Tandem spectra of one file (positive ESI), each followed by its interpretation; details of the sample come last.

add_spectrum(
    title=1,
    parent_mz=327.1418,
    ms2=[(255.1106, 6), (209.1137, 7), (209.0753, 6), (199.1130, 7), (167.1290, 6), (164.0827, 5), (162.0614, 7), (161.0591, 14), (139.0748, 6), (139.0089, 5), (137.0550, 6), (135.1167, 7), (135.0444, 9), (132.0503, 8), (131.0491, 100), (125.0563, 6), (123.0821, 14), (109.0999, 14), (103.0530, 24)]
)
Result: Small ions: 135.1167 C10H15+. Observed at 379 s.

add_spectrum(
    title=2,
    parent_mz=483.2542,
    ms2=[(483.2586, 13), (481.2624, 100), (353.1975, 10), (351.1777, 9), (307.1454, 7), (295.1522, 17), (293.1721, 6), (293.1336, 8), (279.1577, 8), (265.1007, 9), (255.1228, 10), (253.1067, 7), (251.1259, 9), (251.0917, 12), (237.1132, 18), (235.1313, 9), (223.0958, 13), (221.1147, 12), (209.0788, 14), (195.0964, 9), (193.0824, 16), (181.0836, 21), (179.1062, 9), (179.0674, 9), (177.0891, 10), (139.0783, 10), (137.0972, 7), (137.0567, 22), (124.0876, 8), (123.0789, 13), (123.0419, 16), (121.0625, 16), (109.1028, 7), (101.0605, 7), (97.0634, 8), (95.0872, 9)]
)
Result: Small ions: 101.0605 C5H9O2+. Observed at 620 s.

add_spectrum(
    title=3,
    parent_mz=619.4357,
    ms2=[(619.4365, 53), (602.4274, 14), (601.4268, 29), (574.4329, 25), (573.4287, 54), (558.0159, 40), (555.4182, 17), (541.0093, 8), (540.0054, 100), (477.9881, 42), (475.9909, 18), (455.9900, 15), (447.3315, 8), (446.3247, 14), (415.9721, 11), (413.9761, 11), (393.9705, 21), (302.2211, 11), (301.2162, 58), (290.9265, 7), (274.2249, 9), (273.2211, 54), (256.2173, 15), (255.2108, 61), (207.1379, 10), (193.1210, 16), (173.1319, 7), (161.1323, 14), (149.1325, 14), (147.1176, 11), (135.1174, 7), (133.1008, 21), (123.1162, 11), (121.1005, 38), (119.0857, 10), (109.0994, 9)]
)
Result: Tentative composition C40H59O5+. Observed at 356 s.
Fragment ions: 119.0857 = C9H11+; 121.1005 = C9H13+; 123.1162 = C9H15+; 133.1008 = C10H13+; 135.1174 = C10H15+; 147.1176 = C11H15+; 149.1325 = C11H17+; 161.1323 = C12H17+; 173.1319 = C13H17+; 193.1210 = C12H17O2+; 207.1379 = C13H19O2+; 255.2108 = C19H27+; 256.2173 = C19H28+•; 273.2211 = C19H29O+; 301.2162 = C20H29O2+; 555.4182 = C39H55O2+ (loss of CH2O2 + H2O); 573.4287 = C39H57O3+ (loss of CH2O2); 601.4268 = C40H57O4+ (loss of H2O); 619.4365 = C40H59O5+ precursor

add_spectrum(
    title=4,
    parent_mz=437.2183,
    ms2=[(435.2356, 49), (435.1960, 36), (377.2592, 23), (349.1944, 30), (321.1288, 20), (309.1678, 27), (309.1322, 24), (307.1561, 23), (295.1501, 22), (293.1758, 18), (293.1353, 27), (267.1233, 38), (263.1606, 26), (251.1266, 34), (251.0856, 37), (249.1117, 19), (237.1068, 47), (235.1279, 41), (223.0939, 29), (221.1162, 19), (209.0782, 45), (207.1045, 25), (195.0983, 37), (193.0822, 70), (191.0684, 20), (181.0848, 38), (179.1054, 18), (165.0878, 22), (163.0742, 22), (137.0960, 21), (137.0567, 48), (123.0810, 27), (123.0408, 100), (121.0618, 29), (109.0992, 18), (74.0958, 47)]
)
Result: Tentative composition C23H33O8+. Much of the strong signal is not assigned to this ion. Observed at 666 s.

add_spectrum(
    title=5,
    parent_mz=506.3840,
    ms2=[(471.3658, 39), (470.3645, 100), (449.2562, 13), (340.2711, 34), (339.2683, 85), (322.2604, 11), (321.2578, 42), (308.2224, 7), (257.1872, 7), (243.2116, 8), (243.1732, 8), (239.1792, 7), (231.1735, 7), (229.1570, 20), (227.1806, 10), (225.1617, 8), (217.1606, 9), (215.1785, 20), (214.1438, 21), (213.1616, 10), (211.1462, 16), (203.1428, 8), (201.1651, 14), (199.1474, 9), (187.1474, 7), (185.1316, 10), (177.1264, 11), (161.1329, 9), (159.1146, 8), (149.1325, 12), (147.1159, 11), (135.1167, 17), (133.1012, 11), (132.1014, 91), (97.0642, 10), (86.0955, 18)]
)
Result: [M+H]+ of C30H51NO5; probably leucinodeoxycholic acid, CC(C)CC(NC(=O)CCC(C)C1CCC2C3CCC4CC(O)CCC4(C)C3CC(O)C12C)C(=O)O or a near isomer. Class: Steroids and steroid derivatives. Observed at 374 s.
Fragment ions: 86.0955 = C5H12N+; 97.0642 = C6H9O+; 132.1014 = C6H14NO2+; 133.1012 = C10H13+; 135.1167 = C10H15+; 147.1159 = C11H15+; 149.1325 = C11H17+; 161.1329 = C12H17+; 177.1264 = C12H17O+; 185.1316 = C14H17+; 187.1474 = C14H19+; 199.1474 = C15H19+; 203.1428 = C14H19O+; 214.1438 = C11H20NO3+; 215.1785 = C16H23+; 229.1570 = C16H21O+; 231.1735 = C16H23O+; 239.1792 = C18H23+; 243.1732 = C17H23O+; 243.2116 = C18H27+; 308.2224 = C18H30NO3+ (loss of C12H22O2); 470.3645 = C30H48NO3+ (loss of 2 H2O)
Possible structures for C30H51NO5 [M+H]+ (probability): leucinodeoxycholic acid, CC(C)CC(NC(=O)CCC(C)C1CCC2C3CCC4CC(O)CCC4(C)C3CC(O)C12C)C(=O)O: 0.75; Ile-DCA, CCC(C)C(NC(=O)CCC(C)C1CCC2C3CCC4CC(O)CCC4(C)C3CC(O)C12C)C(=O)O: 0.03; something else: 0.22

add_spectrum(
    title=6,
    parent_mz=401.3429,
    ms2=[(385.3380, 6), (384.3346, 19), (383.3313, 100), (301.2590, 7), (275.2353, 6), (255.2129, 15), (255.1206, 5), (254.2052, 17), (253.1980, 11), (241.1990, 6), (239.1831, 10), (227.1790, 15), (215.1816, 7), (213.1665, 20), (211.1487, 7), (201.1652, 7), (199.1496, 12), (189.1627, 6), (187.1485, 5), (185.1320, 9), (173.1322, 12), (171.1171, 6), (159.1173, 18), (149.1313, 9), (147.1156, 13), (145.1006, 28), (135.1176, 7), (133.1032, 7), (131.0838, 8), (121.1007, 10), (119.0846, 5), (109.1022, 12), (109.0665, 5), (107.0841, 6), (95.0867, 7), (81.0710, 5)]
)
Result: [M+H-2H2O]+ of C27H48O4; probably 5beta-cholestane-3alpha,7alpha,12alpha,26-tetrol, CC(CO)CCCC(C)C1CCC2C3C(O)CC4CC(O)CCC4(C)C3CC(O)C12C or a near isomer. Class: Steroids and steroid derivatives. Observed at 376 s.
Fragment ions: 119.0846 = C9H11+; 121.1007 = C9H13+; 135.1176 = C10H15+; 145.1006 = C11H13+; 147.1156 = C11H15+; 149.1313 = C11H17+; 159.1173 = C12H15+; 171.1171 = C13H15+; 173.1322 = C13H17+; 185.1320 = C14H17+; 187.1485 = C14H19+; 189.1627 = C14H21+; 211.1487 = C16H19+ (loss of C11H26O2); 227.1790 = C17H23+ (loss of C10H22O2); 275.2353 = C19H31O+ (loss of C8H14O); 383.3313 = C27H43O+ (loss of H2O)

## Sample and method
Organism: Homo sapiens
Mass spectrometer: maXis
Preparation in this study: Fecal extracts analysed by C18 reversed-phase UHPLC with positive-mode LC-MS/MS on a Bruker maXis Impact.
Time: baseline
Method: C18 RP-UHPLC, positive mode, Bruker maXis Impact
Treatment: baseline before ketone supplementation
Material: feces
Study: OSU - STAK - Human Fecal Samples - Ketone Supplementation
